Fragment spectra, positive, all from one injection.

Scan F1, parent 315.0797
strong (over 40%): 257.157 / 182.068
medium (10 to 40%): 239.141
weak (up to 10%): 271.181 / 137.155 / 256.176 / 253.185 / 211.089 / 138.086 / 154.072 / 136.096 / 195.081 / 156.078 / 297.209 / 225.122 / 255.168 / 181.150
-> Best ion formula, uncertain: C10H16N2NaO8+. This scan alone may not settle the call. Some main peaks are unassigned, so the spectrum may be mixed. RT 3.5 min.

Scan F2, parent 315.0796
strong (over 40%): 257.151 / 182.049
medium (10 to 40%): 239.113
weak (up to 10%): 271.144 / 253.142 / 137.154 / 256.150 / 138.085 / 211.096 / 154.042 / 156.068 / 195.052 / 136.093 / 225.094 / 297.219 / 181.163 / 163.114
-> Best ion formula, uncertain: C10H16N2NaO8+. This scan alone may not settle the call. Some main peaks are unassigned, so the spectrum may be mixed. RT 3.5 min.

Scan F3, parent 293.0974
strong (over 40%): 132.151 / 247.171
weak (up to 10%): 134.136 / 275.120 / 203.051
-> Best ion formula, uncertain: C10H17N2O8+. This ion alone may not settle the call. Some main peaks are unassigned, so the spectrum may be mixed. RT 3.5 min.

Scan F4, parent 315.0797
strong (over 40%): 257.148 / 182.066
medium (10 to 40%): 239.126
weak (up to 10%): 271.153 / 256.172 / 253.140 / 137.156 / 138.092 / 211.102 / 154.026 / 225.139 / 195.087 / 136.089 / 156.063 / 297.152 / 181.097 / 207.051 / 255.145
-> Best ion formula, uncertain: C10H16N2NaO8+. This scan alone may not settle the call. Some main peaks are unassigned, so the spectrum may be mixed. RT 3.5 min.

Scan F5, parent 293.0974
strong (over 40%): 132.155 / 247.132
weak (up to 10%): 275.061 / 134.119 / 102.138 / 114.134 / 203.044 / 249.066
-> Best ion formula, uncertain: C10H17N2O8+. This ion alone may not settle the call. Some main peaks are unassigned, so the spectrum may be mixed. RT 3.5 min.

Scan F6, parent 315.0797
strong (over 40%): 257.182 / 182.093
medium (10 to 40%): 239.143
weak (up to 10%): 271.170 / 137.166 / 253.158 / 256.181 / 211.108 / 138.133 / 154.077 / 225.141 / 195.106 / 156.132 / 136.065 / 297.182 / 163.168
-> Best ion formula, uncertain: C10H16N2NaO8+. This scan alone may not settle the call. Some main peaks are unassigned, so the spectrum may be mixed. RT 3.5 min.

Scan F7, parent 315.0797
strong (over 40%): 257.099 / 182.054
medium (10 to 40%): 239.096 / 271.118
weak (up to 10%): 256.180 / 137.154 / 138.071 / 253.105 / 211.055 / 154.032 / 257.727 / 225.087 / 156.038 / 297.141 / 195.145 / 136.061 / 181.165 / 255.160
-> Best ion formula, uncertain: C10H16N2NaO8+. This scan alone may not settle the call. Some main peaks are unassigned, so the spectrum may be mixed. RT 3.5 min.

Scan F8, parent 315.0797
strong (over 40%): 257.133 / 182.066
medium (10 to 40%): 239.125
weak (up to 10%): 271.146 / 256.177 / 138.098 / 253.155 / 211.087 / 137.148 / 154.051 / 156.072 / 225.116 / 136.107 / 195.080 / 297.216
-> Best ion formula, uncertain: C10H16N2NaO8+. This scan alone may not settle the call. Some main peaks are unassigned, so the spectrum may be mixed. RT 3.5 min.

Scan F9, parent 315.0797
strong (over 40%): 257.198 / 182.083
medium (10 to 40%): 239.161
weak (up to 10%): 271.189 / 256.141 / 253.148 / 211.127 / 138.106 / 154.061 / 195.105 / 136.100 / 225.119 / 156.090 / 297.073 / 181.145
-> The ion is C10H16N2NaO8+. This scan alone may not settle the call. Some main peaks are unassigned, so the spectrum may be mixed. RT 3.6 min.

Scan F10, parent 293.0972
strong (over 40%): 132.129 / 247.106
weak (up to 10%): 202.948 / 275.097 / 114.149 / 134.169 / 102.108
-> Reads as metal adduct ion. This scan alone may not settle the call. RT 3.6 min.

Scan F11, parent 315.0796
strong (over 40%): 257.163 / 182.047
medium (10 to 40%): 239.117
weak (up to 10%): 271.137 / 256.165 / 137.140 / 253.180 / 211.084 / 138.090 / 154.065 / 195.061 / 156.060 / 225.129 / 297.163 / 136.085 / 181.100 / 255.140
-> Best ion formula, uncertain: C10H16N2NaO8+. This scan alone may not settle the call. Some main peaks are unassigned, so the spectrum may be mixed. RT 3.6 min.

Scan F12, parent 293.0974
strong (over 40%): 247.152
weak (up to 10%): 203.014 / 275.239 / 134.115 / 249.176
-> Best ion formula, uncertain: C10H17N2O8+. This ion alone may not settle the call. Some main peaks are unassigned, so the spectrum may be mixed. RT 3.6 min.

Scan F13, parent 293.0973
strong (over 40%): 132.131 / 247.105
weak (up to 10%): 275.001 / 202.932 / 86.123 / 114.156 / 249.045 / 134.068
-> Reads as metal adduct ion. This scan alone may not settle the call. RT 3.6 min.

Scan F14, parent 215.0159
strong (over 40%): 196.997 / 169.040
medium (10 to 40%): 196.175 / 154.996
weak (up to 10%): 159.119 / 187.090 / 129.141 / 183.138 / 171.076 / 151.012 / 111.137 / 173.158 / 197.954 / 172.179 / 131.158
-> The ion is C6H8NaO7+. This scan alone may not settle the call. Some main peaks are unassigned, so the spectrum may be mixed. RT 3.6 min.

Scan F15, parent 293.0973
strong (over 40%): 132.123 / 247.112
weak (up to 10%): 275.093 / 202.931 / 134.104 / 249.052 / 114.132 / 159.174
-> Reads as metal adduct ion. This scan alone may not settle the call. RT 3.6 min.

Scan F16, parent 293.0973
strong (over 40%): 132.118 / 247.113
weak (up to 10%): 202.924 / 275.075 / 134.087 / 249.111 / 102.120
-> Reads as metal adduct ion. This scan alone may not settle the call. RT 3.7 min.

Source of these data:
Sample origin: Homo sapiens
Instrument: LTQ Orbitrap Velos (Thermo Scientific)
Study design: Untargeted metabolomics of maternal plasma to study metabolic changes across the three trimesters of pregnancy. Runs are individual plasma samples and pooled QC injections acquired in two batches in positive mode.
This injection: material: maternal plasma
Dataset: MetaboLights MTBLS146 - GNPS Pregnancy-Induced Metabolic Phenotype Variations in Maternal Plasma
